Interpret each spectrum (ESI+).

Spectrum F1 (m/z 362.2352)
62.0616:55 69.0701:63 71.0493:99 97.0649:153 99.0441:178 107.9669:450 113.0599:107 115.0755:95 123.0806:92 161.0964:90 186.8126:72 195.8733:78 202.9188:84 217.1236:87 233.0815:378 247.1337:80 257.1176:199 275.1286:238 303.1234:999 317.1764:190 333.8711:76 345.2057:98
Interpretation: Fragments with one fitting formula: 115.0755 C6H11O2+, 113.0599 C6H9O2+, 99.0441 C5H7O2+, 97.0649 C6H9O+, 71.0493 C4H7O+, 69.0701 C5H9+. Observed at 324 s.

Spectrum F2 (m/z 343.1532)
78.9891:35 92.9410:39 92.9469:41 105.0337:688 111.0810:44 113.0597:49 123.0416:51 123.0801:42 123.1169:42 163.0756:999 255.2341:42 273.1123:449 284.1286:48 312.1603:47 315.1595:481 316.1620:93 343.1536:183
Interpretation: [M+H]+ of C20H22O5; probably Di(propylene glycol) dibenzoate, CC(COCC(C)OC(=O)c1ccccc1)OC(=O)c1ccccc1 or a near isomer. Estimated probability 0.78. Observed at 326 s.
Peak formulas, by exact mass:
  m/z 105.0337 C7H5O+
  m/z 111.0810 C7H11O+
  m/z 113.0597 C6H9O2+
  m/z 123.1169 C9H15+
  m/z 163.0756 C10H11O2+
  m/z 273.1123 C16H17O4+
  m/z 315.1595 C19H23O4+
  m/z 343.1536 C20H23O5+ precursor
Ranked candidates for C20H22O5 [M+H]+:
  Di(propylene glycol) dibenzoate, CC(COCC(C)OC(=O)c1ccccc1)OC(=O)c1ccccc1 28%
  2-(2-benzoyloxypropoxy)propyl benzoate, CC(COC(=O)c1ccccc1)OCC(C)OC(=O)c1ccccc1 13%
  3-(3-benzoyloxypropoxy)propyl benzoate, O=C(OCCCOCCCOC(=O)c1ccccc1)c1ccccc1 6%
  other 53%

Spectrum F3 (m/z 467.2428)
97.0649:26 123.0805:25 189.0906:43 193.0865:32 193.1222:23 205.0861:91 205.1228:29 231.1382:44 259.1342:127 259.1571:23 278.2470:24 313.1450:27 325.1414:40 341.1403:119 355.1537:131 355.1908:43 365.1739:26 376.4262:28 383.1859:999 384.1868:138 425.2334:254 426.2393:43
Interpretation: Tentative composition C28H35O6+. Estimated probability 0.84. Observed at 327 s.
Peak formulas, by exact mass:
  m/z 189.0906 C12H13O2+
  m/z 205.0861 C12H13O3+
  m/z 231.1382 C15H19O2+
  m/z 259.1342 C16H19O3+
  m/z 341.1403 C20H21O5+
  m/z 355.1537 C21H23O5+
  m/z 355.1908 C22H27O4+
  m/z 383.1859 C23H27O5+
  m/z 425.2334 C26H33O5+

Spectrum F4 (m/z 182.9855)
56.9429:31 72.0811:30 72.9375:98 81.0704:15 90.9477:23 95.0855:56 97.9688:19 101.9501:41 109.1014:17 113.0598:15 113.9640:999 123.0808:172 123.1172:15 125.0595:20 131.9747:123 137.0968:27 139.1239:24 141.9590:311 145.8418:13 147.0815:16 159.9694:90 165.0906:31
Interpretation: Likely inorganic or metal-containing ion. Estimated probability 0.80. Observed at 327 s.

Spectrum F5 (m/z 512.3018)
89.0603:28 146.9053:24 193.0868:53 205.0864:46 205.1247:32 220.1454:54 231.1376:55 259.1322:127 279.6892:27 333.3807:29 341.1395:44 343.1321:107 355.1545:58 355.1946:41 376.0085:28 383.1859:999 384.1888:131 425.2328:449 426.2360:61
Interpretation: Tentative composition C30H42NO6+. This ion alone may not settle the call. Estimated probability 0.57. Observed at 328 s.
Peak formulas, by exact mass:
  m/z 193.0868 C11H13O3+
  m/z 205.0864 C12H13O3+
  m/z 231.1376 C15H19O2+
  m/z 341.1395 C20H21O5+
  m/z 355.1545 C21H23O5+
  m/z 383.1859 C23H27O5+
  m/z 425.2328 C26H33O5+

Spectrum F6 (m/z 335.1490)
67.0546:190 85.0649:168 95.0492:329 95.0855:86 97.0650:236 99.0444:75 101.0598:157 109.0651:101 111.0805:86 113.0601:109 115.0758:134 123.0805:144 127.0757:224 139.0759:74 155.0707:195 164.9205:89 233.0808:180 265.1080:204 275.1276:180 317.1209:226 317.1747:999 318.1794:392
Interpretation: Tentative composition C18H23O6+. This ion alone may not settle the call. Estimated probability 0.81. Observed at 328 s.
Peak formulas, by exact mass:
  m/z 67.0546 C5H7+
  m/z 85.0649 C5H9O+
  m/z 95.0492 C6H7O+
  m/z 95.0855 C7H11+
  m/z 97.0650 C6H9O+
  m/z 99.0444 C5H7O2+
  m/z 101.0598 C5H9O2+
  m/z 109.0651 C7H9O+
  m/z 111.0805 C7H11O+
  m/z 113.0601 C6H9O2+
  m/z 115.0758 C6H11O2+
  m/z 127.0757 C7H11O2+
  m/z 139.0759 C8H11O2+
  m/z 155.0707 C8H11O3+
  m/z 233.0808 C13H13O4+
  m/z 265.1080 C14H17O5+
  m/z 275.1276 C16H19O4+

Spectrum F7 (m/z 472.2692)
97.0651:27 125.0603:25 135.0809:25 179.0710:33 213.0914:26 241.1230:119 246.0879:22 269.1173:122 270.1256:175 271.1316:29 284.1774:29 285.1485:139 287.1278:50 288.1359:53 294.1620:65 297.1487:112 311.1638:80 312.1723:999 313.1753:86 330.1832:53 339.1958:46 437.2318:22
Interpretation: Ion C27H38NO6+, likely [M+NH4]+ of C27H34O6; structure open. Estimated probability 0.88. Observed at 329 s.
Peak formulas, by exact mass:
  m/z 241.1230 C16H17O2+
  m/z 269.1173 C17H17O3+
  m/z 270.1256 C17H18O3+•
  m/z 285.1485 C18H21O3+
  m/z 287.1278 C17H19O4+
  m/z 297.1487 C19H21O3+
  m/z 311.1638 C20H23O3+
  m/z 312.1723 C20H24O3+•
  m/z 339.1958 C22H27O3+

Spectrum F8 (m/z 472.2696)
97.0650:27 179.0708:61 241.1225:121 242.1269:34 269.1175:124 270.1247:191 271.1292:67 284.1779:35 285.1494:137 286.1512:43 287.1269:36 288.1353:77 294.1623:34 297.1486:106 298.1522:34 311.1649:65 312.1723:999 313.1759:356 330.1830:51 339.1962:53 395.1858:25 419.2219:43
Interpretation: Ion C27H38NO6+, likely [M+NH4]+ of C27H34O6; structure open. Estimated probability 0.87. Observed at 329 s.
Peak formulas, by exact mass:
  m/z 179.0708 C10H11O3+
  m/z 241.1225 C16H17O2+
  m/z 269.1175 C17H17O3+
  m/z 270.1247 C17H18O3+•
  m/z 285.1494 C18H21O3+
  m/z 297.1486 C19H21O3+
  m/z 311.1649 C20H23O3+
  m/z 312.1723 C20H24O3+•
  m/z 339.1962 C22H27O3+
  m/z 419.2219 C27H31O4+

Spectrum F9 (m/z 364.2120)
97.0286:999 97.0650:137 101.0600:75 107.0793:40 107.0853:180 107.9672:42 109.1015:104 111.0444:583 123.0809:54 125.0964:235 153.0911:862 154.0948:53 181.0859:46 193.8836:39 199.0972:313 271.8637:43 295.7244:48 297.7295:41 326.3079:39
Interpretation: Tentative composition C20H30NO5+. Estimated probability 0.89. Observed at 330 s.
Peak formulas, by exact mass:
  m/z 97.0286 C5H5O2+
  m/z 97.0650 C6H9O+
  m/z 101.0600 C5H9O2+
  m/z 107.0853 C8H11+
  m/z 109.1015 C8H13+
  m/z 111.0444 C6H7O2+
  m/z 125.0964 C8H13O+
  m/z 153.0911 C9H13O2+
  m/z 181.0859 C10H13O3+
  m/z 199.0972 C10H15O4+

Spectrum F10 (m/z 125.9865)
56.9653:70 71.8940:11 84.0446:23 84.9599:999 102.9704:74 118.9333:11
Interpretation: Likely calcium adduct ion: CaC3H4NO2+. Estimated probability 0.65. Observed at 330 s.

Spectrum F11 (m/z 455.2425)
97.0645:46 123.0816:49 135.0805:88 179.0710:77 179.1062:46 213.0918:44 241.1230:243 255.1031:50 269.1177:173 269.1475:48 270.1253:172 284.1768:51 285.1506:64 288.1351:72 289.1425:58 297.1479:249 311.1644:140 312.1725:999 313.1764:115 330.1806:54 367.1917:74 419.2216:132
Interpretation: Tentative composition C27H35O6+. Estimated probability 0.55. Observed at 331 s.
Peak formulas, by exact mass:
  m/z 97.0645 C6H9O+
  m/z 135.0805 C9H11O+
  m/z 179.0710 C10H11O3+
  m/z 179.1062 C11H15O2+
  m/z 213.0918 C14H13O2+
  m/z 241.1230 C16H17O2+
  m/z 269.1177 C17H17O3+
  m/z 270.1253 C17H18O3+•
  m/z 311.1644 C20H23O3+
  m/z 312.1725 C20H24O3+•
  m/z 367.1917 C23H27O4+
  m/z 419.2216 C27H31O4+

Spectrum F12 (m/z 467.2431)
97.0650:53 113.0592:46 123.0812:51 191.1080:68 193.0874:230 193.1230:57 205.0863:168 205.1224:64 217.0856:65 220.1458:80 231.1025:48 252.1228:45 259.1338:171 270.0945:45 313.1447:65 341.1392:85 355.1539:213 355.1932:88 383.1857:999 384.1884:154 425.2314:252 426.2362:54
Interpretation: Tentative composition C28H35O6+. Estimated probability 0.84. Observed at 332 s.
Peak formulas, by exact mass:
  m/z 97.0650 C6H9O+
  m/z 113.0592 C6H9O2+
  m/z 191.1080 C12H15O2+
  m/z 193.1230 C12H17O2+
  m/z 205.0863 C12H13O3+
  m/z 205.1224 C13H17O2+
  m/z 217.0856 C13H13O3+
  m/z 231.1025 C14H15O3+
  m/z 259.1338 C16H19O3+
  m/z 313.1447 C19H21O4+
  m/z 341.1392 C20H21O5+
  m/z 355.1539 C21H23O5+
  m/z 383.1857 C23H27O5+

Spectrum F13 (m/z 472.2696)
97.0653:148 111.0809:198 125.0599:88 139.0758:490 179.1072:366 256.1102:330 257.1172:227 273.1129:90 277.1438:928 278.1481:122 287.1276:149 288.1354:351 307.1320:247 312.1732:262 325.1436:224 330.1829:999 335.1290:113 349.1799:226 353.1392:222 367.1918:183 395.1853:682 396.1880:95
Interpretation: Ion C27H38NO6+, likely [M+NH4]+ of C27H34O6; structure open. Estimated probability 0.84. Observed at 334 s.
Peak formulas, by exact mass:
  m/z 97.0653 C6H9O+
  m/z 111.0809 C7H11O+
  m/z 125.0599 C7H9O2+
  m/z 139.0758 C8H11O2+
  m/z 179.1072 C11H15O2+
  m/z 256.1102 C16H16O3+•
  m/z 257.1172 C16H17O3+
  m/z 273.1129 C16H17O4+
  m/z 277.1438 C16H21O4+
  m/z 287.1276 C17H19O4+
  m/z 288.1354 C17H20O4+•
  m/z 312.1732 C20H24O3+•
  m/z 325.1436 C20H21O4+
  m/z 330.1829 C20H26O4+•
  m/z 367.1918 C23H27O4+
  m/z 395.1853 C24H27O5+

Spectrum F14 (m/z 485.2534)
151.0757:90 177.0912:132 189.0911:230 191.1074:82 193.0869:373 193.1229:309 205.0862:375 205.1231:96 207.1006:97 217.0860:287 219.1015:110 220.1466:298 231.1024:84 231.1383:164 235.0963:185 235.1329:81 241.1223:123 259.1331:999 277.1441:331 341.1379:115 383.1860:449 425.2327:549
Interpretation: Ion C28H37O7+, likely [M+H]+ of C28H36O7; structure open. Estimated probability 0.88. Observed at 334 s.
Peak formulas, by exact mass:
  m/z 151.0757 C9H11O2+
  m/z 177.0912 C11H13O2+
  m/z 189.0911 C12H13O2+
  m/z 191.1074 C12H15O2+
  m/z 193.0869 C11H13O3+
  m/z 193.1229 C12H17O2+
  m/z 205.0862 C12H13O3+
  m/z 205.1231 C13H17O2+
  m/z 217.0860 C13H13O3+
  m/z 219.1015 C13H15O3+
  m/z 220.1466 C14H20O2+•
  m/z 231.1024 C14H15O3+
  m/z 231.1383 C15H19O2+
  m/z 235.0963 C13H15O4+
  m/z 235.1329 C14H19O3+
  m/z 241.1223 C16H17O2+
  m/z 259.1331 C16H19O3+
  m/z 277.1441 C16H21O4+
  m/z 383.1860 C23H27O5+
  m/z 425.2327 C26H33O5+
Ranked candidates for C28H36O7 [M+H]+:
  CCCc1c(OCCCOc2ccc(C(C)=O)c(OC)c2CCC)ccc2c1OC(C(=O)O)CC2 39%
  other 61%

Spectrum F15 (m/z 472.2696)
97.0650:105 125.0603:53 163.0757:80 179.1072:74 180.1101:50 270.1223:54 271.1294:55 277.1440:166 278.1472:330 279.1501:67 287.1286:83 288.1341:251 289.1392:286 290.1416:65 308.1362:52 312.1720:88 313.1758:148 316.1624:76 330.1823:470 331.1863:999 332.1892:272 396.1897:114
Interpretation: Tentative composition C27H38NO6+. A better scan would help confirm this. Some main peaks are unassigned, so the spectrum may be mixed. Observed at 335 s.

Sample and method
Sample origin: Homo sapiens
Mass spectrometer: Q Exactive
Study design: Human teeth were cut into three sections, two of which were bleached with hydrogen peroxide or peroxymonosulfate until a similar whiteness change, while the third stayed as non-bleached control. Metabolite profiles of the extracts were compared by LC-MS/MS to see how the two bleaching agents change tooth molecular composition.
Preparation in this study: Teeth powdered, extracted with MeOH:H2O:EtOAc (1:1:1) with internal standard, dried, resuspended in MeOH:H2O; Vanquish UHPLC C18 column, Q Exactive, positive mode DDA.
Material: tooth crown (enamel and dentin)
Method: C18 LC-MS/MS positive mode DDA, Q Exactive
Treatment: peroxymonosulfate bleaching
Data set: phase 3 300 human teeth samples
